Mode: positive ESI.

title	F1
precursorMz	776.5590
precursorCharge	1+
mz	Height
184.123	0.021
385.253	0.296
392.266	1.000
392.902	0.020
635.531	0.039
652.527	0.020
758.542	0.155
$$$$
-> Best ion formula, uncertain: C45H79NO7P+. This scan alone may not settle the call. It comes off at 1301 s.

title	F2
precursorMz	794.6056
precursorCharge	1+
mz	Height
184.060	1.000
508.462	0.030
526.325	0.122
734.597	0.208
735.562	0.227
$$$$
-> Likely formula C46H86NO8P ([M+H-H2O]+, ion C46H85NO7P+). Likely class: Glycerophospholipids. Estimated probability 0.78. It comes off at 1299 s.
Annotated peaks: 734.597: C45H83O5P+• | 184.060: C8H10NO4+

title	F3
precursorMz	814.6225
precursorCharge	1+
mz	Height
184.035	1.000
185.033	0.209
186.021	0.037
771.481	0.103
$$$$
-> Best ion formula, uncertain: C46H87NO8P+. The selected precursor is its M+2 isotope peak. It comes off at 1302 s.

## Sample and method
Mass spectrometer: LTQ Velos ETD
Sample: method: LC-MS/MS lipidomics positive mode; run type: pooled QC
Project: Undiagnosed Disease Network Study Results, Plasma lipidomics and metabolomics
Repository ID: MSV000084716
